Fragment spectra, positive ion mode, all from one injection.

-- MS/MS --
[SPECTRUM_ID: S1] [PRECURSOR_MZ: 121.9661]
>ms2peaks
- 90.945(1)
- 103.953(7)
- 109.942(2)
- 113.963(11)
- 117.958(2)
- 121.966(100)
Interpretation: Reads as inorganic or metal-containing ion. Estimated probability 0.80. Eluted at 7.5 min.

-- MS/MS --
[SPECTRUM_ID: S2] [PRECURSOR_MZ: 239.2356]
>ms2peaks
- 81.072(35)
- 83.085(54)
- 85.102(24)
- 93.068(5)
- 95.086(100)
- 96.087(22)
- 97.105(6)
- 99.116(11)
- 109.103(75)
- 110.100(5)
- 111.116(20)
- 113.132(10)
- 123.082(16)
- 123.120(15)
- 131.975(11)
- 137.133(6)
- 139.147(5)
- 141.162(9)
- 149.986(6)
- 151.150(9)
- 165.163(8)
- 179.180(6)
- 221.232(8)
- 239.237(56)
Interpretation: Ion formula C16H31O+; adduct and structure open. A better scan would help confirm this. Eluted at 7.7 min.

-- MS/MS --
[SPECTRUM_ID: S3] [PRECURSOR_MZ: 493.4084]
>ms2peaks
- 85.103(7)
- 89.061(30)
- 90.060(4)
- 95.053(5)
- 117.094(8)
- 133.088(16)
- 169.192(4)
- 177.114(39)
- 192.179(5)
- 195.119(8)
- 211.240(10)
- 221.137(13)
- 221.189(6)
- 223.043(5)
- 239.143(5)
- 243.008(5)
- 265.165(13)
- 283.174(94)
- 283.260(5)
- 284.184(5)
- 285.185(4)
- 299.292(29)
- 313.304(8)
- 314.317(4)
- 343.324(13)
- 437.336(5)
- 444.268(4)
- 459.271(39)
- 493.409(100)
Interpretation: Ion formula probably C27H57O7+. A better scan would help confirm this. Estimated probability 0.76. Eluted at 7.7 min.
Candidates for C27H56O7 [M+H]+, with the chance of each: CCCCCCCCCCCCCCCOCCOCCOCCOCCOCCOCCO: 0.13; not listed: 0.87
Peaks: 221.189: C15H25O+; 265.165: C12H25O6+; 283.174: C12H27O7+; 299.292: C19H39O2+; 493.409: C27H57O7+ (precursor)

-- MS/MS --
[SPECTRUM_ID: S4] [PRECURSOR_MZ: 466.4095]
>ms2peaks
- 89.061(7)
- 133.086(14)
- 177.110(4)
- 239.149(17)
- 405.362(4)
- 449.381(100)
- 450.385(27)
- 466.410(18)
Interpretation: Tentatively CCCCCCCCCCCCCCCOCCOCCOCCOCCOCCO or a related isomer (C25H52O6, [M+NH4]+). Class: Organooxygen compounds. Estimated probability 0.58. Eluted at 7.7 min.
Candidates for C25H52O6 [M+NH4]+, with the chance of each: CCCCCCCCCCCCCCCOCCOCCOCCOCCOCCO: 0.58; not listed: 0.42
Peaks: 239.149: C10H23O6+; 449.381: C25H53O6+ (NH3 lost); 466.410: C25H56NO6+ (precursor)

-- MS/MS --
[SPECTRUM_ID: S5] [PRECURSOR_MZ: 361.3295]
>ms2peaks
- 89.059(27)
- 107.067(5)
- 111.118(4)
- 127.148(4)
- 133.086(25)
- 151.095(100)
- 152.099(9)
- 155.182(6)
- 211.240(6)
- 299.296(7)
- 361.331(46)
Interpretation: Tentatively 2-[2-(2-pentadecoxyethoxy)ethoxy]ethanol, CCCCCCCCCCCCCCCOCCOCCOCCO or a related isomer (C21H44O4, [M+H]+). Class: Organooxygen compounds. Estimated probability 0.67. Eluted at 7.7 min.
Candidates for C21H44O4 [M+H]+, with the chance of each: 2-[2-(2-pentadecoxyethoxy)ethoxy]ethanol, CCCCCCCCCCCCCCCOCCOCCOCCO: 0.67; not listed: 0.33
Peaks: 111.118: C8H15+; 127.148: C9H19+; 151.095: C6H15O4+; 211.240: C15H31+; 299.296: C19H39O2+ (C2H6O2 lost); 361.331: C21H45O4+ (precursor)

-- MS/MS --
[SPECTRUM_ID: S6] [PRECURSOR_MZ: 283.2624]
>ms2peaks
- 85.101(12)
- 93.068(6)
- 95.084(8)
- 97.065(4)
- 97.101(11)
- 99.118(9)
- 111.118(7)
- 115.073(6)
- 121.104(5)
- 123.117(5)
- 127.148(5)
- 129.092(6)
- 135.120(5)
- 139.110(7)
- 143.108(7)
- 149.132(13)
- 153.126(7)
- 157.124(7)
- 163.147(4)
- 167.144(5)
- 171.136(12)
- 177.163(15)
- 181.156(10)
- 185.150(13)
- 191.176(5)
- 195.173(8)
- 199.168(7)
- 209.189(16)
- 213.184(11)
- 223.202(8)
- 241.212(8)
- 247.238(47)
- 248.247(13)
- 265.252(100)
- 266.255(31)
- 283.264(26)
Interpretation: Ion formula C18H35O2+; adduct and structure open. A better scan would help confirm this. Estimated probability 0.97. Eluted at 7.8 min.
Peaks: 85.101: C6H13+; 93.068: C7H9+; 97.065: C6H9O+; 97.101: C7H13+; 99.118: C7H15+; 123.117: C9H15+; 127.148: C9H19+; 139.110: C9H15O+; 149.132: C11H17+; 153.126: C10H17O+; 167.144: C11H19O+; 195.173: C13H23O+ (C5H12O lost); 199.168: C12H23O2+ (C6H12 lost); 209.189: C14H25O+ (C4H10O lost); 213.184: C13H25O2+ (C5H10 lost); 265.252: C18H33O+ (H2O lost); 283.264: C18H35O2+ (precursor)

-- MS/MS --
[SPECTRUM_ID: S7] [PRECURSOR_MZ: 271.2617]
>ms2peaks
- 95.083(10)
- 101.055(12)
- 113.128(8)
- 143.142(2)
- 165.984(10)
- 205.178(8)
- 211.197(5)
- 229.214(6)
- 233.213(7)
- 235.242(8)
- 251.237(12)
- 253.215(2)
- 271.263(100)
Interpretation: Ion C17H35O2+, likely [M+H]+ of C17H34O2; structure open. Eluted at 7.9 min.

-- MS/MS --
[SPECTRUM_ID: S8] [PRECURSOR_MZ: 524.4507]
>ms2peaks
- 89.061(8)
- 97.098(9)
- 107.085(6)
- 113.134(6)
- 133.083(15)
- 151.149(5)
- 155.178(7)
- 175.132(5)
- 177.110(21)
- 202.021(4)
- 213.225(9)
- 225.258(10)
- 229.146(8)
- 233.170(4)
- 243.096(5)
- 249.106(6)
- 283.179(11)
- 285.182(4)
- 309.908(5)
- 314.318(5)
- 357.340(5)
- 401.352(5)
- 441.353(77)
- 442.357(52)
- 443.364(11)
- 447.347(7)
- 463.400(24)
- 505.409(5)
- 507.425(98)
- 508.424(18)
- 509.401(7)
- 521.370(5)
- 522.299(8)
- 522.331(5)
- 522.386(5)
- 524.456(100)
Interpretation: Ion formula probably C28H62NO7+. Eluted at 8.0 min.

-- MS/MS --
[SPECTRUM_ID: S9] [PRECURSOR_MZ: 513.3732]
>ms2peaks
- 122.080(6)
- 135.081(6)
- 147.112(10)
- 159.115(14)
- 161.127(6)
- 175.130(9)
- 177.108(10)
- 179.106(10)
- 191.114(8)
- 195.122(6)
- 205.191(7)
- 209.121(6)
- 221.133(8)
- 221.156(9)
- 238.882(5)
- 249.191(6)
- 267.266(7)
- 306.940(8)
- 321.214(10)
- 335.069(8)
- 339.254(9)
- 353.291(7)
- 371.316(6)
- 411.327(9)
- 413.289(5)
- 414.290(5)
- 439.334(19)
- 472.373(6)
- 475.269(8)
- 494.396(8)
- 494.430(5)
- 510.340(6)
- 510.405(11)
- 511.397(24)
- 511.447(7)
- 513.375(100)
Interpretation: By mass alone: 147.112 C6H15N2O2+, 135.081 C9H11O+, 122.080 C4H12NO3+. Eluted at 8.2 min.

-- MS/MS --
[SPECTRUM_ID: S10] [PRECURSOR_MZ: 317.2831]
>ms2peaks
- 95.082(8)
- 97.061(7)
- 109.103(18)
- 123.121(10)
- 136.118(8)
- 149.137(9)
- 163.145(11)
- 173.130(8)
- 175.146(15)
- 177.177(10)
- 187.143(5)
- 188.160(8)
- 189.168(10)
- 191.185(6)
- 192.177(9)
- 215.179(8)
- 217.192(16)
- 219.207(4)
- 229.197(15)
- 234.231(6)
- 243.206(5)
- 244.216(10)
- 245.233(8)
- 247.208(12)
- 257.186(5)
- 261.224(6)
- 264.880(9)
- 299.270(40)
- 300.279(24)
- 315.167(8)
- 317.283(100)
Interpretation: Ion formula C22H37O+; adduct and structure open. A better scan would help confirm this. Eluted at 8.4 min.

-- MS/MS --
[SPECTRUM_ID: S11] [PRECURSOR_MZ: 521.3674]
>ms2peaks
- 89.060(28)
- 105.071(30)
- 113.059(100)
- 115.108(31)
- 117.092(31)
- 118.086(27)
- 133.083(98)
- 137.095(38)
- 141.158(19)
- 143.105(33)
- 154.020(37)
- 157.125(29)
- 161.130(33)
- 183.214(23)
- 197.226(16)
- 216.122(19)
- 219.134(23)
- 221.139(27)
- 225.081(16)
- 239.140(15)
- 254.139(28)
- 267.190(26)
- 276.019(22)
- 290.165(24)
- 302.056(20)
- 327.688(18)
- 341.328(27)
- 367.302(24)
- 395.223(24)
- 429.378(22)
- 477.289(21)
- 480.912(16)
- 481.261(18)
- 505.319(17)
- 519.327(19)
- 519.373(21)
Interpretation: By mass alone: 118.086 C5H12NO2+, 117.092 C6H13O2+, 105.071 C8H9+, 89.060 C4H9O2+. Eluted at 8.4 min.

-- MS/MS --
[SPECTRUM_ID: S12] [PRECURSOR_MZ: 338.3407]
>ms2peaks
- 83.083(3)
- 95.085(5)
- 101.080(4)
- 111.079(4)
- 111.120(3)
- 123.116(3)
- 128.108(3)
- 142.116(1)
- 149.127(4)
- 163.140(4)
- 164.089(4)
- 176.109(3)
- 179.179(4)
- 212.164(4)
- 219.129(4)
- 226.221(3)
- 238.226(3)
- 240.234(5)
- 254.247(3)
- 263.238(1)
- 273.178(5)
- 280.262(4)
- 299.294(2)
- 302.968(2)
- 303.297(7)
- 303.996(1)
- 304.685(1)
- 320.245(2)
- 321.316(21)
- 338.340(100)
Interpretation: Ion C22H44NO+, likely [M+H]+ of C22H43NO; structure open. Eluted at 8.5 min.

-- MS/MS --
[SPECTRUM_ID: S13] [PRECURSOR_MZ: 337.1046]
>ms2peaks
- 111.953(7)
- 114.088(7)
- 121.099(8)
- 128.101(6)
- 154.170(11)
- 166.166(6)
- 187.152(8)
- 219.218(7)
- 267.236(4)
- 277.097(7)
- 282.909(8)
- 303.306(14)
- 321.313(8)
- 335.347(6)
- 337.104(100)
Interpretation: Ion formula probably C18H18NaO5+. A better scan would help confirm this. Eluted at 8.6 min.

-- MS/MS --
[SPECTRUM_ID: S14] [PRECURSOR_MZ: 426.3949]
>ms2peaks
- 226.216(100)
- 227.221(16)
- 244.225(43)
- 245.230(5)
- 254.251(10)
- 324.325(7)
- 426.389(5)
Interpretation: Ion formula probably C26H52NO3+. A better scan would help confirm this. Estimated probability 0.81. Eluted at 8.7 min.
Peaks: 226.216: C14H28NO+; 244.225: C14H30NO2+; 324.325: C21H42NO+; 426.389: C26H52NO3+ (precursor)

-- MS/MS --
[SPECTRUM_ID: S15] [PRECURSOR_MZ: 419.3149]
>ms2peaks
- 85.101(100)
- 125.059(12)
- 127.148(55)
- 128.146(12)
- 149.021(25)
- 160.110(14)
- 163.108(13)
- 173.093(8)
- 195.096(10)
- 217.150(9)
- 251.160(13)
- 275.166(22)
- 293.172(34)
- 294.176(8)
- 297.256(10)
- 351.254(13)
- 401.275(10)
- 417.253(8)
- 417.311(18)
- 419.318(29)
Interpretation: Tentatively Bis(3,5,5-trimethylhexyl) phthalate, CC(CCOC(=O)c1ccccc1C(=O)OCCC(C)CC(C)(C)C)CC(C)(C)C or a related isomer (C26H42O4, [M+H]+). Class: Benzene and substituted derivatives. Estimated probability 0.56. Eluted at 8.8 min.
Candidates for C26H42O4 [M+H]+, with the chance of each: Bis(3,5,5-trimethylhexyl) phthalate, CC(CCOC(=O)c1ccccc1C(=O)OCCC(C)CC(C)(C)C)CC(C)(C)C: 0.56; bis(4,5,5-trimethylhexyl) benzene-1,2-dicarboxylate, CC(CCCOC(=O)c1ccccc1C(=O)OCCCC(C)C(C)(C)C)C(C)(C)C: 0.04; not listed: 0.40
Peaks: 85.101: C6H13+; 125.059: C7H9O2+; 127.148: C9H19+; 275.166: C17H23O3+; 297.256: C22H33+; 351.254: C21H35O4+ (C5H8 lost); 419.318: C26H43O4+ (precursor)

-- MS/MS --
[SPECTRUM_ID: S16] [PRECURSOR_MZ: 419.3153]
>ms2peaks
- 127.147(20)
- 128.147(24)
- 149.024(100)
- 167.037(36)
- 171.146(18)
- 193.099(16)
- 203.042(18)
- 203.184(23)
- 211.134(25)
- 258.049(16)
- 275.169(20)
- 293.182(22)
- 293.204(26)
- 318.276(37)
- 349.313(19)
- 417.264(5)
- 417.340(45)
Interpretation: Ion C26H43O4+, likely [M+H]+ of C26H42O4; structure open. Much of the strong signal is not assigned to this ion. Eluted at 8.8 min.

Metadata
Source: Homo sapiens
Instrument: maXis
Preparation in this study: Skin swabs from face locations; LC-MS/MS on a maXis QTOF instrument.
Treatment: Colgate facial cleanser
Time: day 14, 88 hours after use
Material: facial skin swab
Title: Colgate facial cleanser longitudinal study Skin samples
